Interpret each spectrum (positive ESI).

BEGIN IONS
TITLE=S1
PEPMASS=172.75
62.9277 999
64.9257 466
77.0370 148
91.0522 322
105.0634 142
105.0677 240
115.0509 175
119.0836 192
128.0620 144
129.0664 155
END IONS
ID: Formula: undetermined. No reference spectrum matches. It comes off at 33.2 min.

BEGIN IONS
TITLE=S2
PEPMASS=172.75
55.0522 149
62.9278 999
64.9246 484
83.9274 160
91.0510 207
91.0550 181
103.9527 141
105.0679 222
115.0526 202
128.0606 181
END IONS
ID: Formula: undetermined. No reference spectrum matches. It comes off at 33.2 min.

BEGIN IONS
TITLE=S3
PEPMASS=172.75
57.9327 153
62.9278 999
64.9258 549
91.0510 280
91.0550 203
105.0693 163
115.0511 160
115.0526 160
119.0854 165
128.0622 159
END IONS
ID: Formula: undetermined. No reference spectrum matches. It comes off at 33.2 min.

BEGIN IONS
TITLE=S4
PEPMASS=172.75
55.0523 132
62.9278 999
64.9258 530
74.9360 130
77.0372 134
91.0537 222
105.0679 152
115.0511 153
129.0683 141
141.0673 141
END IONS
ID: Formula: undetermined. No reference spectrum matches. It comes off at 33.2 min.

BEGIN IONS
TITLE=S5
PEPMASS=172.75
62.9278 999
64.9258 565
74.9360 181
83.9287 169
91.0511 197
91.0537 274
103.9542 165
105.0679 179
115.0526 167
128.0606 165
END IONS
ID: Formula: undetermined. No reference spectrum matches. It comes off at 33.2 min.

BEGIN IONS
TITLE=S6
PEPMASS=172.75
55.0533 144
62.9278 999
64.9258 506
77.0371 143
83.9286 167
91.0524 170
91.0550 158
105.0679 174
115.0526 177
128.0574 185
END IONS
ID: Formula: undetermined. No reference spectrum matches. It comes off at 33.2 min.

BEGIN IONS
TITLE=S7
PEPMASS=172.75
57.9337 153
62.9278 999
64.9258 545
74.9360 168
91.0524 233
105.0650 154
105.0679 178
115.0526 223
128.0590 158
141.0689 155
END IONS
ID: Formula: undetermined. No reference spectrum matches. It comes off at 33.3 min.

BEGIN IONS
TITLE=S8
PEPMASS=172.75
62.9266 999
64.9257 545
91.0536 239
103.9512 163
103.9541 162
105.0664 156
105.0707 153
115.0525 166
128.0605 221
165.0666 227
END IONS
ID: Formula: undetermined. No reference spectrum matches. It comes off at 33.3 min.

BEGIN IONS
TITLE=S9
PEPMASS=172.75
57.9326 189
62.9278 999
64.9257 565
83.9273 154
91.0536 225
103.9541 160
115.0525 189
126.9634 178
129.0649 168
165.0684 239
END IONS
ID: Formula: undetermined. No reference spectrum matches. It comes off at 33.3 min.

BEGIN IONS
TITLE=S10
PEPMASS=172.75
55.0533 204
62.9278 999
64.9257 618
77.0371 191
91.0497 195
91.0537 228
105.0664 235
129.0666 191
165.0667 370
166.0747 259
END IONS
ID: Formula: undetermined. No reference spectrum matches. It comes off at 33.3 min.

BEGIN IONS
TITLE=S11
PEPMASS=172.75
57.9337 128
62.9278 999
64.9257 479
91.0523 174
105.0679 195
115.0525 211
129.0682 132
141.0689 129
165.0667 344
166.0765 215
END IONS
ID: Formula: undetermined. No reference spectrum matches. It comes off at 33.3 min.

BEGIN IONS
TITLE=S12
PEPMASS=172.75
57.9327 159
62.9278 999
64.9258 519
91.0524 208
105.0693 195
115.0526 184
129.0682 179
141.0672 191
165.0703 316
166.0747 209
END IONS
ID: Formula: undetermined. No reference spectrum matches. It comes off at 33.3 min.

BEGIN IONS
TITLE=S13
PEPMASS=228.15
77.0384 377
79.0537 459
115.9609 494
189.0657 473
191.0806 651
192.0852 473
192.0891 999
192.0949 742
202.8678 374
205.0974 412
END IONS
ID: Low-mass fragments fit 77.0384 C6H5+. Formula: undetermined. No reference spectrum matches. It comes off at 33.3 min.

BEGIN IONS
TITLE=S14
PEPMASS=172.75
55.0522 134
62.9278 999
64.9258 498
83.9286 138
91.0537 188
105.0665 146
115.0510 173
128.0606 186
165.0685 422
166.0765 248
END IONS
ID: Formula: undetermined. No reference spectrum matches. It comes off at 33.3 min.

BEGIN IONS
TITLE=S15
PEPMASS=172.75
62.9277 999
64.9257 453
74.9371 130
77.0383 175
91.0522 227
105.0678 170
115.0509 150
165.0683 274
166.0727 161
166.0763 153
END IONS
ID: Formula: undetermined. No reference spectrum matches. It comes off at 33.3 min.

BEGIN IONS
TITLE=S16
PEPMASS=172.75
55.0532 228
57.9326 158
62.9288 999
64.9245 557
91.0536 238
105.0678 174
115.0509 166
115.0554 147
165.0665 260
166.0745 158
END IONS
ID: Formula: undetermined. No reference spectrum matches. It comes off at 33.3 min.

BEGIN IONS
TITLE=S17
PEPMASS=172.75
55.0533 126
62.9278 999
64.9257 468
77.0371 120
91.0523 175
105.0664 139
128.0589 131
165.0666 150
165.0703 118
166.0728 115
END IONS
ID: Formula: undetermined. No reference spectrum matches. It comes off at 33.4 min.

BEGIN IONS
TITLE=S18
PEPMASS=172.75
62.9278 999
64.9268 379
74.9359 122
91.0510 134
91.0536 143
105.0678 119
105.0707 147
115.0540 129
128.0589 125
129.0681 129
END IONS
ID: Formula: undetermined. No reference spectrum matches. It comes off at 33.4 min.

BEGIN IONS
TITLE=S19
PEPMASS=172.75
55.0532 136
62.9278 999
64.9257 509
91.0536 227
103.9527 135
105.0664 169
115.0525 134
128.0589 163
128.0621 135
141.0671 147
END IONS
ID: Formula: undetermined. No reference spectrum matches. It comes off at 33.4 min.

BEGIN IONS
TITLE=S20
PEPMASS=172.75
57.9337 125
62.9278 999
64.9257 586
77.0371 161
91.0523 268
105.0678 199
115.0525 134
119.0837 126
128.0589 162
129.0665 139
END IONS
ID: Formula: undetermined. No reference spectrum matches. It comes off at 33.4 min.

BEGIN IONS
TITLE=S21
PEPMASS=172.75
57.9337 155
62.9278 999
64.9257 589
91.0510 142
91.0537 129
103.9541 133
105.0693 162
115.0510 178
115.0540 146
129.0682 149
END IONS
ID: Formula: undetermined. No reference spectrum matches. It comes off at 33.4 min.

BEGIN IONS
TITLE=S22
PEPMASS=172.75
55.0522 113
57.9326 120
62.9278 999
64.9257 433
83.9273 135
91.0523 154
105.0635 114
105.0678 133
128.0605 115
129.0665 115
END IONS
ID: Formula: undetermined. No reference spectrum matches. It comes off at 33.4 min.

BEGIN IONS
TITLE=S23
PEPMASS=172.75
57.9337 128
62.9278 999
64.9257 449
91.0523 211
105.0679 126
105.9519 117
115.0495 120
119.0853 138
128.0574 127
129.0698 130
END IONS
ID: Likely inorganic or metal-containing ion. A better scan would help confirm this. (p = 0.78). It comes off at 33.4 min.

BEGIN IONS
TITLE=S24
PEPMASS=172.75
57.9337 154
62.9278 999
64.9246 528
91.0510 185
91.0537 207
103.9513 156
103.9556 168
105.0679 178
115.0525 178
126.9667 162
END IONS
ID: Likely inorganic or metal-containing ion. A better scan would help confirm this. (p = 0.78). It comes off at 33.5 min.

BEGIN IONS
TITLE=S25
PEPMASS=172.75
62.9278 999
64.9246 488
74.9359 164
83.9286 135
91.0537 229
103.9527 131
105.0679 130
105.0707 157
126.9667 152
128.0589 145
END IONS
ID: Likely inorganic or metal-containing ion. A better scan would help confirm this. (p = 0.78). It comes off at 33.5 min.

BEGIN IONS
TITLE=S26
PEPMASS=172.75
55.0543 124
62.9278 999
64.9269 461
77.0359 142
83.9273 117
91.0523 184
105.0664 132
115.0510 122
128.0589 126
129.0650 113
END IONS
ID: Likely inorganic or metal-containing ion. A better scan would help confirm this. (p = 0.78). It comes off at 33.5 min.

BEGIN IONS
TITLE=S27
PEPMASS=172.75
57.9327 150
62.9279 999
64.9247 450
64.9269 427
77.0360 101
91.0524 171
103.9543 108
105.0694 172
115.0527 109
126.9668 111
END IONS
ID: Likely inorganic or metal-containing ion. A better scan would help confirm this. (p = 0.78). It comes off at 33.5 min.

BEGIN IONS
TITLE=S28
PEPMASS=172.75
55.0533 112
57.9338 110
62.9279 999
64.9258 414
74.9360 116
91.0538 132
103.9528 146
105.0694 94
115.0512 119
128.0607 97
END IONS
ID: Likely inorganic or metal-containing ion. A better scan would help confirm this. (p = 0.78). It comes off at 33.5 min.

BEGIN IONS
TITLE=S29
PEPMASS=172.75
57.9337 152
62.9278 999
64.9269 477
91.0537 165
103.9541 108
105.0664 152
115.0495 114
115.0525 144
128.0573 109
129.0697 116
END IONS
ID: Likely inorganic or metal-containing ion. A better scan would help confirm this. (p = 0.78). It comes off at 33.5 min.

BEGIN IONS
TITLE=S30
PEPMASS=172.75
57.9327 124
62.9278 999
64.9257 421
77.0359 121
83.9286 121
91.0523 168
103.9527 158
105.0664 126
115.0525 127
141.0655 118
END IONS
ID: Likely inorganic or metal-containing ion. A better scan would help confirm this. (p = 0.78). It comes off at 33.5 min.

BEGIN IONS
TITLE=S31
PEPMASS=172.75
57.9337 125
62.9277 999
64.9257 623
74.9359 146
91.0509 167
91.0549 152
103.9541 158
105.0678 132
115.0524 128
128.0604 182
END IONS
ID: Likely inorganic or metal-containing ion. A better scan would help confirm this. (p = 0.78). It comes off at 33.5 min.

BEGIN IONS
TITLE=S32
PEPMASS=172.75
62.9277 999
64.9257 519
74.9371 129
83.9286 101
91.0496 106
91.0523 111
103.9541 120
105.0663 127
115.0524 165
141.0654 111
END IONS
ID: Likely inorganic or metal-containing ion. A better scan would help confirm this. (p = 0.78). It comes off at 33.6 min.

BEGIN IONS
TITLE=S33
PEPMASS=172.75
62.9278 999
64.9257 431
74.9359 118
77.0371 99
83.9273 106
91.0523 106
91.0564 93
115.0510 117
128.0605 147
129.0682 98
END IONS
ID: Likely inorganic or metal-containing ion. A better scan would help confirm this. (p = 0.78). It comes off at 33.6 min.

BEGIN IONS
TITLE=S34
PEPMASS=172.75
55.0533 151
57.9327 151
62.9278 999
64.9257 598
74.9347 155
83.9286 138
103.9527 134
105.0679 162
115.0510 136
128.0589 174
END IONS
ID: Likely inorganic or metal-containing ion. A better scan would help confirm this. (p = 0.78). It comes off at 33.6 min.

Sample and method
Source given for the study: Water
Sample: method: in-house method, reversed-phase LC-HRMS; material: river water passive sampler extract
Accession: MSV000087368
